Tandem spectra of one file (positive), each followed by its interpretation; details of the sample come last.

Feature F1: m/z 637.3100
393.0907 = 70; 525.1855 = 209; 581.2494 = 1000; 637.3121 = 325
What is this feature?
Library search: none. Formula candidates: C29H49O15+ 0.47. Neutral losses: C4H8 to 581.2494. Eluted at 43.9 min.

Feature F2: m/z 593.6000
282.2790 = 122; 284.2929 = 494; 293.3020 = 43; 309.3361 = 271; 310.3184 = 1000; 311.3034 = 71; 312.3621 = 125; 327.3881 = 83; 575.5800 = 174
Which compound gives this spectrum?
Ion formula probably C38H77N2O2+. Some main peaks are unassigned, so the spectrum may be mixed. Eluted at 44.0 min.

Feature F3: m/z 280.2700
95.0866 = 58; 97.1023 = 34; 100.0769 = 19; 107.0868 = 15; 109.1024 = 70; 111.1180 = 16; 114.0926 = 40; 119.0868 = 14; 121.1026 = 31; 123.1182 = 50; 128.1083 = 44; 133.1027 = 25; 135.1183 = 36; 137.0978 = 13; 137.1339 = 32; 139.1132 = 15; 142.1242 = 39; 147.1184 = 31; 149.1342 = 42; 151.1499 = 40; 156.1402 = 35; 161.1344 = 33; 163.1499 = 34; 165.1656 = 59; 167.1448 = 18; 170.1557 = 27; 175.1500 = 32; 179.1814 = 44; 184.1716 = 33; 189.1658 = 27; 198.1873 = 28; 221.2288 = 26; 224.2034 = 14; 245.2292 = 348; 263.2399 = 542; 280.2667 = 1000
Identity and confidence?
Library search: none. No formula scored well. Eluted at 44.1 min.

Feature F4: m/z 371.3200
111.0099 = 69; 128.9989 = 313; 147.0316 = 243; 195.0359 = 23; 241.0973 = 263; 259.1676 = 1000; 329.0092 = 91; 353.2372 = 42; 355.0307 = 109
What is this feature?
The ion is C22H43O4+. A better scan would help confirm this. Some main peaks are unassigned, so the spectrum may be mixed. Eluted at 44.2 min.

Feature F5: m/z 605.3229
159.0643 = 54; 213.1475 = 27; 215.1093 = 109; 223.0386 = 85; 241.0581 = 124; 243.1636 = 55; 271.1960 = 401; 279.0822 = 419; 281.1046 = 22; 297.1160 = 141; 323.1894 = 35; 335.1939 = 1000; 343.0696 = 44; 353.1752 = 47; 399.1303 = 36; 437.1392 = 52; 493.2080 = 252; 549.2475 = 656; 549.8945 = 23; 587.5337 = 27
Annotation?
The ion is C33H51O6P2+. A better scan would help confirm this. Eluted at 44.2 min.

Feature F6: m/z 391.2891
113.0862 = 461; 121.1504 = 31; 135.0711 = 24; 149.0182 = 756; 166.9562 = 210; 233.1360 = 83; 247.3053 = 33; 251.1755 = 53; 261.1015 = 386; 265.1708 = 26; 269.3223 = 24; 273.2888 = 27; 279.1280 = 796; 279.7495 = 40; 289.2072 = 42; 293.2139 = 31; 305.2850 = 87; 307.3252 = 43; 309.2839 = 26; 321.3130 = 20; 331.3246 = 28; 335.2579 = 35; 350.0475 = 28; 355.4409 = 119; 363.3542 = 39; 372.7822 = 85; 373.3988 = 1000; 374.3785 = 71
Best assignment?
Ion formula probably C24H39O4+. A better scan would help confirm this. Some main peaks are unassigned, so the spectrum may be mixed. Eluted at 44.3 min.

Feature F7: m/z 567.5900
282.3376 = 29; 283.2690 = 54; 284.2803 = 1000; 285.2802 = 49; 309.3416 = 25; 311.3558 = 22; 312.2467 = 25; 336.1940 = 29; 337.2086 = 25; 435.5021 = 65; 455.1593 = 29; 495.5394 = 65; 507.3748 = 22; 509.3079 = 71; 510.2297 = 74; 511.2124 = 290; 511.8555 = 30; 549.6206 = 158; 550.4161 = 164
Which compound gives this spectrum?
Ion formula probably C36H75N2O2+. A better scan would help confirm this. Eluted at 44.4 min.

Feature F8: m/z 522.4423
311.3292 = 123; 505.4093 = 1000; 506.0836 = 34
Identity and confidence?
The ion is C28H60NO7+. A better scan would help confirm this. Eluted at 44.5 min.

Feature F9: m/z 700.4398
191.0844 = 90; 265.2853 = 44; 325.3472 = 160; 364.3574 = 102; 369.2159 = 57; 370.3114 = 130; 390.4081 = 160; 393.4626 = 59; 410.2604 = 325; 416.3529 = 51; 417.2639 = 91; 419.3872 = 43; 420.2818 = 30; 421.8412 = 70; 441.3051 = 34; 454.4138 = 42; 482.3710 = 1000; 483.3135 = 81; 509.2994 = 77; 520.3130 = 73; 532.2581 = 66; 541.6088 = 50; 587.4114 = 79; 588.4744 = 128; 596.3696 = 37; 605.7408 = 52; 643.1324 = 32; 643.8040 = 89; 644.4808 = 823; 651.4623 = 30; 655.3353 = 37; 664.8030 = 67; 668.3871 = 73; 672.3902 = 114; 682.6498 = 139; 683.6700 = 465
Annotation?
Ion formula probably C42H58N3O6+. This ion alone may not settle the call. Eluted at 44.6 min.

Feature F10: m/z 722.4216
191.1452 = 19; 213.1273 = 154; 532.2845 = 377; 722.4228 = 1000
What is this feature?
Likely formula C42H57N3O6 ([M+Na]+, ion C42H57N3NaO6+). Likely class: Benzene and substituted derivatives. Eluted at 44.6 min.
Annotated peaks: m/z 191.1452 C13H19O+; m/z 213.1273 C13H18NaO+; m/z 722.4228 C42H57N3NaO6+ precursor
Structure candidates for C42H57N3O6 [M+Na]+, most likely first: Antioxidant TH-1790, Cc1cc(C(C)(C)C)c(O)c(C)c1Cn1c(=O)n(Cc2c(C)cc(C(C)(C)C)c(O)c2C)c(=O)n(Cc2c(C)cc(C(C)(C)C)c(O)c2C)c1=O (0.30); CCc1cc(Cn2c(=O)n(Cc3cc(CC)c(O)c(C(C)(C)C)c3)c(=O)n(Cc3cc(CC)c(O)c(C(C)(C)C)c3)c2=O)cc(C(C)(C)C)c1O (0.04); CC(C)c1cc(Cn2c(=O)n(Cc3cc(C(C)C)c(O)c(C(C)C)c3)c(=O)n(Cc3cc(C(C)C)c(O)c(C(C)C)c3)c2=O)cc(C(C)C)c1O (0.04); none of these (0.62)

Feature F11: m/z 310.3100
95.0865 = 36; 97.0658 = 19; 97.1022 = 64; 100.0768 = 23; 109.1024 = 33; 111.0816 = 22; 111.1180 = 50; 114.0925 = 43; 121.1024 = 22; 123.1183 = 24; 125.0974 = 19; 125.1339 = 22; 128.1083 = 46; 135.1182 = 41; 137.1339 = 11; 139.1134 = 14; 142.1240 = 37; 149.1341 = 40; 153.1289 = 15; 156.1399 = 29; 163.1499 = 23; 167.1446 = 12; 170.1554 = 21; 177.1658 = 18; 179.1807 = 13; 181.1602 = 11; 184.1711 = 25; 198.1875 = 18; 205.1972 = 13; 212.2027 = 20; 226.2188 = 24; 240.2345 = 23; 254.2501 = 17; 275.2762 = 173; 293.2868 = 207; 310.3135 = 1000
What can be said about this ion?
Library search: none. No formula scored well. Fragments with one fitting formula: 137.1339 C10H17+, 125.1339 C9H17+, 123.1183 C9H15+, 111.1180 C8H15+, 109.1024 C8H13+, 97.1022 C7H13+, 95.0865 C7H11+. Eluted at 44.6 min.

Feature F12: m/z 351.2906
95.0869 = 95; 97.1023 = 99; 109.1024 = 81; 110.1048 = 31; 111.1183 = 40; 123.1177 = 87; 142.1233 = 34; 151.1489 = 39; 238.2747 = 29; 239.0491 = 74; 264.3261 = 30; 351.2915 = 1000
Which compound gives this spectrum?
Ion formula probably C22H39O3+. Eluted at 44.6 min.
Annotated peaks: m/z 95.0869 C7H11+; m/z 97.1023 C7H13+; m/z 109.1024 C8H13+; m/z 111.1183 C8H15+; m/z 123.1177 C9H15+; m/z 151.1489 C11H19+; m/z 351.2915 C22H39O3+ precursor
Structure candidates for C22H38O3 [M+H]+, most likely first: 3-[(E)-octadec-1-enyl]oxolane-2,5-dione, CCCCCCCCCCCCCCCCC=CC1CC(=O)OC1=O (0.46); none of these (0.54)

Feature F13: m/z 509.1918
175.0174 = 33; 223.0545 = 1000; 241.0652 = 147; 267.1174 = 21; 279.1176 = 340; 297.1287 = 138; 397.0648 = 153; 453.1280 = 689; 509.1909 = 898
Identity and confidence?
Likely metal adduct ion. Eluted at 44.9 min.

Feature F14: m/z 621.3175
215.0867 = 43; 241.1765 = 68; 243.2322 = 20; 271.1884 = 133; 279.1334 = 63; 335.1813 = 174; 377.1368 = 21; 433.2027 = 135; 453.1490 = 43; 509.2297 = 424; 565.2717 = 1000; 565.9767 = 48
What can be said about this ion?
The ion is C33H51O7P2+. A better scan would help confirm this. Eluted at 44.9 min.

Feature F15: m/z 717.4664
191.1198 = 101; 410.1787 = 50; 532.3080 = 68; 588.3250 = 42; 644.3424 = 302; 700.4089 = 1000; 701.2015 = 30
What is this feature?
Ion formula probably C42H61N4O6+. This ion alone may not settle the call. Some main peaks are unassigned, so the spectrum may be mixed. Eluted at 44.9 min.

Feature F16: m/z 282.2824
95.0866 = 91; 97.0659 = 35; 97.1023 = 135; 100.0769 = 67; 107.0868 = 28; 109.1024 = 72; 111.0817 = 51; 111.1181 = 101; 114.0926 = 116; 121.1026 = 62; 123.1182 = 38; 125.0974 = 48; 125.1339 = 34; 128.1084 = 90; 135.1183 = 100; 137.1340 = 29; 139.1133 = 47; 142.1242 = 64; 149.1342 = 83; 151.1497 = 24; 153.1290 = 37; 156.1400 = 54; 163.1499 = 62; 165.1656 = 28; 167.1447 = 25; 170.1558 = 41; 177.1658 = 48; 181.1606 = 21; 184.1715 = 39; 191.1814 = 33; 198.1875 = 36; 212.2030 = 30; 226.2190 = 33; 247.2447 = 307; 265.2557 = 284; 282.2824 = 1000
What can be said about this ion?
Tentatively the lipid FA 18:1 amide (C18H35NO, [M+H]+). Eluted at 44.9 min.
Annotated peaks: m/z 95.0866 C7H11+; m/z 97.0659 C6H9O+; m/z 97.1023 C7H13+; m/z 100.0769 C5H10NO+; m/z 107.0868 C8H11+; m/z 109.1024 C8H13+; m/z 111.0817 C7H11O+; m/z 111.1181 C8H15+; m/z 114.0926 C6H12NO+; m/z 121.1026 C9H13+; m/z 123.1182 C9H15+; m/z 125.0974 C8H13O+; m/z 125.1339 C9H17+; m/z 128.1084 C7H14NO+; m/z 135.1183 C10H15+; m/z 137.1340 C10H17+; m/z 139.1133 C9H15O+; m/z 142.1242 C8H16NO+; m/z 149.1342 C11H17+; m/z 151.1497 C11H19+; m/z 153.1290 C10H17O+; m/z 156.1400 C9H18NO+; m/z 165.1656 C12H21+; m/z 167.1447 C11H19O+; m/z 170.1558 C10H20NO+; m/z 181.1606 C12H21O+; m/z 184.1715 C11H22NO+; m/z 198.1875 C12H24NO+; m/z 212.2030 C13H26NO+; m/z 226.2190 C14H28NO+; m/z 247.2447 C18H31+; m/z 265.2557 C18H33O+; m/z 282.2824 C18H36NO+ precursor

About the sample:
Source: Mus musculus
MS platform: LTQ Orbitrap Velos
Preparation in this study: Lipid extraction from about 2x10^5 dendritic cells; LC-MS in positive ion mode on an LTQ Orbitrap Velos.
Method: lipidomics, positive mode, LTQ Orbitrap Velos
Material: dendritic cells
Treatment: mock inoculum
Time: 4 h
Data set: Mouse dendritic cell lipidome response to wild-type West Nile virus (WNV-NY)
